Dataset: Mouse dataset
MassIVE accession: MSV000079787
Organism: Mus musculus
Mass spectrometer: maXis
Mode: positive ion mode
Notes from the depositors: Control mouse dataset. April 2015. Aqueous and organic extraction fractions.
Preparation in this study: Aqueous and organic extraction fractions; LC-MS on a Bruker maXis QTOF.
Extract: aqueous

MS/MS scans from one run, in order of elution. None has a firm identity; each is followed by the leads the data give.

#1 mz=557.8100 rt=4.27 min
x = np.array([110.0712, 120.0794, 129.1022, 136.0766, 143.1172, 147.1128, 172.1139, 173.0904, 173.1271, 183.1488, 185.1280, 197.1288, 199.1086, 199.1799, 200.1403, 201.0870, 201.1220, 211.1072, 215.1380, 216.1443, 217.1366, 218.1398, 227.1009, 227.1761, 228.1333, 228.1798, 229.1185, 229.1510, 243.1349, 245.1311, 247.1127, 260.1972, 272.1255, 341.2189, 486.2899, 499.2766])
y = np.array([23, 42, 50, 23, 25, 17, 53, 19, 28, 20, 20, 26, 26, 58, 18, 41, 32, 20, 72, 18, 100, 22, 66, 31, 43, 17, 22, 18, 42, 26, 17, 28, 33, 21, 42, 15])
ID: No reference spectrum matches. No formula scored well.

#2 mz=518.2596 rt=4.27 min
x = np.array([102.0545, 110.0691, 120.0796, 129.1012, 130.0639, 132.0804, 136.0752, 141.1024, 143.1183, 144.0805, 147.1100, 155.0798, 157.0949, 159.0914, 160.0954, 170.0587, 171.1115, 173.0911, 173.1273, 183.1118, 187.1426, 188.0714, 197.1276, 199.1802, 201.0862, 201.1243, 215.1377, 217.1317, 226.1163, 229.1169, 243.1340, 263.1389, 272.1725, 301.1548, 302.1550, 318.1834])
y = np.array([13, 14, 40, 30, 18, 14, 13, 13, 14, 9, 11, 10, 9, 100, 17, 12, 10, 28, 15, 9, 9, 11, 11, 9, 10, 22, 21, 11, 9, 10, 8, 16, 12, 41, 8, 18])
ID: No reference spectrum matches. No formula scored well. Low-mass fragments fit 173.0911 C7H13N2O3+, 159.0914 C10H11N2+, 144.0805 C10H10N+, 143.1183 C7H15N2O+, 141.1024 C7H13N2O+, 132.0804 C9H10N+, 102.0545 C4H8NO2+. Often a marker: 159.0914 (tryptophan immonium); isomers are possible.

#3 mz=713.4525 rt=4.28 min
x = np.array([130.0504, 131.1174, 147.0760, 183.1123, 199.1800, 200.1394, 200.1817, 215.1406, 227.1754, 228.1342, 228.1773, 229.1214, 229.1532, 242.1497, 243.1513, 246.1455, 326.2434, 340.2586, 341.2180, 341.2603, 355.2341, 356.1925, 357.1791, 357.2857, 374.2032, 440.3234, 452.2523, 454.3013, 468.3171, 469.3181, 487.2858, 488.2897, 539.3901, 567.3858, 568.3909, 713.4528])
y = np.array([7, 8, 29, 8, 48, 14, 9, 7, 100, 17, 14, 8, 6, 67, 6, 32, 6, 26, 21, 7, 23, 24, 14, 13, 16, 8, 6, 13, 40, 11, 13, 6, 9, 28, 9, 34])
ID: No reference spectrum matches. No formula scored well. Low-mass fragments fit 147.0760 C5H11N2O3+, 130.0504 C5H8NO3+.

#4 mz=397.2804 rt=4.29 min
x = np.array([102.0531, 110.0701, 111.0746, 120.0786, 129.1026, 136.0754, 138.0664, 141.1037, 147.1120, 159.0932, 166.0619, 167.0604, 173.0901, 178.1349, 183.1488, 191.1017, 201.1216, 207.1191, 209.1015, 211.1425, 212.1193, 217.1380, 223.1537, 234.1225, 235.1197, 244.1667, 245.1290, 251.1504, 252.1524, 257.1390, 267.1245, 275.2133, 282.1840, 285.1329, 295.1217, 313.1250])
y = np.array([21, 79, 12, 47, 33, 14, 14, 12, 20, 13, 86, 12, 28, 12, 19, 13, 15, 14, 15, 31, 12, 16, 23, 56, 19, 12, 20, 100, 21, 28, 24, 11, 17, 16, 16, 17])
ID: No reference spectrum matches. No formula scored well. Low-mass fragments fit 147.1120 C6H15N2O2+.

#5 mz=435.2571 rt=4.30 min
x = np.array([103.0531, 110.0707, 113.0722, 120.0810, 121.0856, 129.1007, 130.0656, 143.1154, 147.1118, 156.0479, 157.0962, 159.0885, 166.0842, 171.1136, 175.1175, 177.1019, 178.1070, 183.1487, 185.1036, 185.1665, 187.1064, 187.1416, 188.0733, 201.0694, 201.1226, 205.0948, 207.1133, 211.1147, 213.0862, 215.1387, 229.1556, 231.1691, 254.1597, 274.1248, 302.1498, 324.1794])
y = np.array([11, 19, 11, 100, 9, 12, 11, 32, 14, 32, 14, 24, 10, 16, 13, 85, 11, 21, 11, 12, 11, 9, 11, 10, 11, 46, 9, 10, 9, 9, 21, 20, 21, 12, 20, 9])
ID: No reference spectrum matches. No formula scored well. Low-mass fragments fit 147.1118 C6H15N2O2+, 130.0656 C9H8N+, 110.0707 C5H8N3+. Often a marker: 110.0707 (histidine immonium); isomers are possible.

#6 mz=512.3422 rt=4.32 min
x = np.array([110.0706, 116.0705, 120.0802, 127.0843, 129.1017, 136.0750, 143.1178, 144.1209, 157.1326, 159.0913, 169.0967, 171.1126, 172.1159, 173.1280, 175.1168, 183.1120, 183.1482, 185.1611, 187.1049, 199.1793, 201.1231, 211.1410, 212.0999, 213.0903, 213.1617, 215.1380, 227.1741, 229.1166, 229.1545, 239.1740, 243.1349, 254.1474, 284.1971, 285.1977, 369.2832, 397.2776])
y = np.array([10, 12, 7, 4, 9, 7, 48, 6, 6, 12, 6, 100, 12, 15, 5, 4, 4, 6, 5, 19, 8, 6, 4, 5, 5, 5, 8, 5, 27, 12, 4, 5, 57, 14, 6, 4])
annotation = ["C5H8N3+", "C5H10NO2+", "", "", "", "C8H10NO+", "C7H15N2O+", "", "C8H17N2O+", "C10H11N2+", "C8H13N2O2+", "C8H15N2O2+", "", "C8H17N2O2+", "", "C9H15N2O2+", "C10H19N2O+", "", "", "C11H23N2O+", "C9H17N2O3+", "C6H19N4O4+", "", "C14H13O2+", "", "C10H19N2O3+", "C12H23N2O2+", "", "C11H21N2O3+", "C13H23N2O2+", "", "", "C14H26N3O3+", "", "C19H37N4O3+", "C20H37N4O4+"]
ID: Ion C25H46N5O6+, likely [M+H]+ of C25H45N5O6; structure open.

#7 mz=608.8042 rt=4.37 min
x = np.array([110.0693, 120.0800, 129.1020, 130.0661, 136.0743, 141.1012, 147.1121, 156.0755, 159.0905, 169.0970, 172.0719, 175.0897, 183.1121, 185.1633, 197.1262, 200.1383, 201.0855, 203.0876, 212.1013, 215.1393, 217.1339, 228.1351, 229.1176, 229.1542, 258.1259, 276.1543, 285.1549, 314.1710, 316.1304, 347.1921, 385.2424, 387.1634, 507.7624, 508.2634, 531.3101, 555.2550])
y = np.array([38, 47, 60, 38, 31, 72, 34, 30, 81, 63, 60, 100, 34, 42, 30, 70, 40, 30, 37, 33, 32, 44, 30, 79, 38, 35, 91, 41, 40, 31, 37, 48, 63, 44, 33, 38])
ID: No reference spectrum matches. No formula scored well. Low-mass fragments fit 159.0905 C10H11N2+, 147.1121 C6H15N2O2+. Often a marker: 159.0905 (tryptophan immonium); isomers are possible.

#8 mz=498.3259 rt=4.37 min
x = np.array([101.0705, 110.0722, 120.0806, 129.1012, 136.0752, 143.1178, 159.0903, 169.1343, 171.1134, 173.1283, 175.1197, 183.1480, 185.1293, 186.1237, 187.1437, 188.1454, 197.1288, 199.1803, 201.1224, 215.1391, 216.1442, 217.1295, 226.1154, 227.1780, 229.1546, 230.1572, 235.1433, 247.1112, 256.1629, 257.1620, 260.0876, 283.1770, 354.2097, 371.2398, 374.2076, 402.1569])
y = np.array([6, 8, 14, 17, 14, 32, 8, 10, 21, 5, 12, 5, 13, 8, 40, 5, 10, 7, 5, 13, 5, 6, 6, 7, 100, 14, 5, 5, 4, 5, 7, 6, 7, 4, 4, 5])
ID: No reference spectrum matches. No formula scored well. Low-mass fragments fit 101.0705 C4H9N2O+.

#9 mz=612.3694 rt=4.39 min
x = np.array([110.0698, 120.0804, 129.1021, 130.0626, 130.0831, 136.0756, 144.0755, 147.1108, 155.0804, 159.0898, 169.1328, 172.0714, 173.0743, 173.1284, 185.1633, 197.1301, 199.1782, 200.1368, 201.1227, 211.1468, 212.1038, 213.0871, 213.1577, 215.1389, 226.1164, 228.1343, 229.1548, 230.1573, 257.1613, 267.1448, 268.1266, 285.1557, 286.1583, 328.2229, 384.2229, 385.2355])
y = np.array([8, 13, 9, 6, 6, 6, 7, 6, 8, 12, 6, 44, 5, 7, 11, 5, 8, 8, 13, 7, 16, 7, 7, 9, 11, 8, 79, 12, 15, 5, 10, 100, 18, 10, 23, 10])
annotation = ["", "", "", "", "", "C8H10NO+", "", "", "C7H11N2O2+", "", "C9H17N2O+", "C6H10N3O3+", "", "C8H17N2O2+", "", "", "", "", "C9H17N2O3+", "C16H19+", "", "", "", "C10H19N2O3+", "", "C10H18N3O3+", "C11H21N2O3+", "", "C11H21N4O3+", "", "", "C12H21N4O4+", "", "", "C17H30N5O5+", ""]
ID: Ion C28H50N7O8+, likely [M+H]+ of C28H49N7O8; structure open.

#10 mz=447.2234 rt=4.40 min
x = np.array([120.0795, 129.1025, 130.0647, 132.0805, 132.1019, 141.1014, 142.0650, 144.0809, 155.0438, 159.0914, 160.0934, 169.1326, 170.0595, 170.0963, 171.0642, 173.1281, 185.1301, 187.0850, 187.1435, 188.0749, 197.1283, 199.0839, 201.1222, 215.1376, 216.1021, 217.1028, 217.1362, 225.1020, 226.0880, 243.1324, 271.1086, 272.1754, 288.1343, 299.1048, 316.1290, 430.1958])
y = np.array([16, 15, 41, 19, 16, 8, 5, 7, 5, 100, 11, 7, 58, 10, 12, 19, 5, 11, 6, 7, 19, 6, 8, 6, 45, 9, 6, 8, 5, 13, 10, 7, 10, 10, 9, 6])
annotation = ["", "", "C9H8N+", "C9H10N+", "C6H14NO2+", "C7H13N2O+", "C10H8N+", "C10H10N+", "C6H7N2O3+", "C10H11N2+", "", "C9H17N2O+", "C11H8NO+", "C12H12N+", "", "C8H17N2O2+", "", "C11H11N2O+", "C9H19N2O2+", "", "C10H17N2O2+", "", "C9H17N2O3+", "C10H19N2O3+", "C13H14NO2+", "", "", "C14H13N2O+", "", "C11H19N2O4+", "C15H15N2O3+", "C16H22N3O+", "C15H18N3O3+", "", "C16H18N3O4+", "C22H28N3O6+ (loss of NH3)"]
ID: Ion C22H31N4O6+, likely [M+H]+ of C22H30N4O6; structure open.
Possible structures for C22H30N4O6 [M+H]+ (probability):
  CC(C)CC(NC(=O)C(CCC(=O)O)NC(=O)C(N)Cc1c[nH]c2ccccc12)C(=O)O 13%
  CCC(C)C(NC(=O)C(CCC(=O)O)NC(=O)C(N)Cc1c[nH]c2ccccc12)C(=O)O 7%
  not listed 80%

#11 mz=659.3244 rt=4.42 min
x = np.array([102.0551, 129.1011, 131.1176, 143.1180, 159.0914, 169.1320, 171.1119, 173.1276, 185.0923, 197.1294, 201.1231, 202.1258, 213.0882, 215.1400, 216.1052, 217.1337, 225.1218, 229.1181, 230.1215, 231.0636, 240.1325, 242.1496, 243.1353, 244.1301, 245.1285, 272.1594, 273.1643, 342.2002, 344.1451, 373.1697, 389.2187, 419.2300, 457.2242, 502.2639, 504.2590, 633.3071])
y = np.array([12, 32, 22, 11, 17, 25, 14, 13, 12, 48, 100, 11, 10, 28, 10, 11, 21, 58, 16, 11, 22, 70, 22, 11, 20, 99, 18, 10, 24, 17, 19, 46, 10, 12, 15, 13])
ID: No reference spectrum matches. No formula scored well. Low-mass fragments fit 159.0914 C10H11N2+, 143.1180 C7H15N2O+, 102.0551 C4H8NO2+. Often a marker: 159.0914 (tryptophan immonium); isomers are possible.

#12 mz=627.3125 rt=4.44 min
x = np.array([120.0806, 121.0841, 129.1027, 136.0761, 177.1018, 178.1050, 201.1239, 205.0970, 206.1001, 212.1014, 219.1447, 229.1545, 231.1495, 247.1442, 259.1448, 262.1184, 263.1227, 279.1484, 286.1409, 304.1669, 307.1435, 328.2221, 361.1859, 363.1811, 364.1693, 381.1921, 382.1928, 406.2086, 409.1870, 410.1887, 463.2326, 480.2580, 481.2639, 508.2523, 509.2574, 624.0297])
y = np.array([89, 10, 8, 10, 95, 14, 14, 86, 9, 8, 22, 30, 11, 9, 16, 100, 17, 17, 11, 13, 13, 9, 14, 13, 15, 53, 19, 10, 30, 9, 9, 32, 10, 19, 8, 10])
annotation = ["", "", "", "C8H10NO+", "C10H13N2O+", "", "C9H17N2O3+", "C11H13N2O2+", "", "", "C8H19N4O3+", "C11H21N2O3+", "C14H19N2O+", "C14H19N2O2+", "C15H19N2O2+", "C13H16N3O3+", "", "C18H19N2O+", "", "", "C19H19N2O2+", "C16H30N3O4+", "", "", "", "", "", "C19H28N5O5+", "", "", "", "", "", "C27H34N5O5+", "", ""]
ID: Tentative composition C31H43N6O8+.
Possible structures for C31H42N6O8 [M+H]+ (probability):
  CC(C)CC(NC(=O)C(Cc1ccccc1)NC(=O)CNC(=O)CNC(=O)C(N)Cc1ccc(O)cc1)C(=O)NC(C)C(=O)O 10%
  CC(C)CC(NC(=O)C(Cc1ccccc1)NC(=O)CNC(=O)CNC(=O)C(Cc1ccc(O)cc1)NC(=O)C(C)N)C(=O)O 6%
  CC(C)CC(NC(=O)C(Cc1ccccc1)NC(=O)CNC(=O)C(CCC(N)=O)NC(=O)C(N)Cc1ccc(O)cc1)C(=O)O 3%
  CCC(C)C(N)C(=O)NCC(=O)NC(Cc1ccccc1)C(=O)NCC(=O)NC(CO)C(=O)NC(Cc1ccccc1)C(=O)O 3%
  not listed 78%

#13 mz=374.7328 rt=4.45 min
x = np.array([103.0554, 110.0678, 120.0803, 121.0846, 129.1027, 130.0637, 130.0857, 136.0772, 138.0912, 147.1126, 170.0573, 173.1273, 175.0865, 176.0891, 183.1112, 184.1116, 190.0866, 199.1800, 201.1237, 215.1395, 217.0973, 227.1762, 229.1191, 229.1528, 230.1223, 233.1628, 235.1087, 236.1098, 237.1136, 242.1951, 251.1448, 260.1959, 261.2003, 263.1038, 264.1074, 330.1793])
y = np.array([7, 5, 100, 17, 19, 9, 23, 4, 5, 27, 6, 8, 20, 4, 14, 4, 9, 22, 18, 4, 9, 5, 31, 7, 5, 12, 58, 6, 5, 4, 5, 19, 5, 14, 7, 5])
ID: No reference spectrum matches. No formula scored well.

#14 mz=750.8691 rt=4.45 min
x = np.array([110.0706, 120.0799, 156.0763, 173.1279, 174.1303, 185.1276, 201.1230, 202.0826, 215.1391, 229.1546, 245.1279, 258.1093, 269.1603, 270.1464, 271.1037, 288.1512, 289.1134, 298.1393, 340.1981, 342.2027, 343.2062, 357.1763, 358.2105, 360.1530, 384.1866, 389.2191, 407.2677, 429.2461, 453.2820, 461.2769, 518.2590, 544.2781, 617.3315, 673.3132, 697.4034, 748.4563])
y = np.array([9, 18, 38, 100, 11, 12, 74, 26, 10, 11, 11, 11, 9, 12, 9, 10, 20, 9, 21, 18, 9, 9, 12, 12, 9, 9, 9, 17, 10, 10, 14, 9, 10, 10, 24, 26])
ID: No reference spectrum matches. No formula scored well. Low-mass fragments fit 110.0706 C5H8N3+.

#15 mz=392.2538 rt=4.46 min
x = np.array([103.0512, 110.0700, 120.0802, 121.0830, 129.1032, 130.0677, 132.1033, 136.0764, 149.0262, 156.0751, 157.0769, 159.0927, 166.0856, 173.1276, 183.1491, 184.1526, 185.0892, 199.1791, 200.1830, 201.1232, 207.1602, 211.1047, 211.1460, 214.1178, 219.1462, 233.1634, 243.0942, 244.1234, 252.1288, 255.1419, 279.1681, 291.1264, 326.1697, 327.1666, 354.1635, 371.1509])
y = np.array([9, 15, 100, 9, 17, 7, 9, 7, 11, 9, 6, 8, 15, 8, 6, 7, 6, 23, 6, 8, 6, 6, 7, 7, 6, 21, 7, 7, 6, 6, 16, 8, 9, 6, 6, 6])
annotation = ["", "C5H8N3+", "", "", "", "", "", "C8H10NO+", "", "", "", "", "C9H12NO2+", "C8H17N2O2+", "C10H19N2O+", "", "", "C11H23N2O+", "", "C9H17N2O3+", "", "", "", "C9H16N3O3+", "", "C14H21N2O+", "", "", "", "", "C15H23N2O3+", "", "", "", "", ""]
ID: Ion C21H34N3O4+, likely [M+H]+ of C21H33N3O4; structure open.
Possible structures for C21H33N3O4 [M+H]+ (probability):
  Leu-Phe-Leu, CC(C)CC(N)C(=O)NC(Cc1ccccc1)C(=O)NC(CC(C)C)C(=O)O 10%
  Leu-Leu-Phe, CC(C)CC(N)C(=O)NC(CC(C)C)C(=O)NC(Cc1ccccc1)C(=O)O 5%
  not listed 85%

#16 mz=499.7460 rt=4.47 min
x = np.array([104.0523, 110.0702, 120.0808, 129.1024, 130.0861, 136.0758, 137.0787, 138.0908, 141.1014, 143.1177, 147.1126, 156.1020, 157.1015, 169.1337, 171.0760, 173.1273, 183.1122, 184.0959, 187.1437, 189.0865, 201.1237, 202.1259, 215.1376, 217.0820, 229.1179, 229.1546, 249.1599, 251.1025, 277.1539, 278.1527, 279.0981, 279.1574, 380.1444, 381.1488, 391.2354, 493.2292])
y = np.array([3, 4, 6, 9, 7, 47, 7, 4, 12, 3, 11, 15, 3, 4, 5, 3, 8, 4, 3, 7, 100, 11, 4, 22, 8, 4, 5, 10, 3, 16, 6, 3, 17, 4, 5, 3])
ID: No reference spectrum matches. No formula scored well. Low-mass fragments fit 156.1020 C8H14NO2+, 136.0758 C8H10NO+. Often a marker: 136.0758 (tyrosine immonium); isomers are possible.
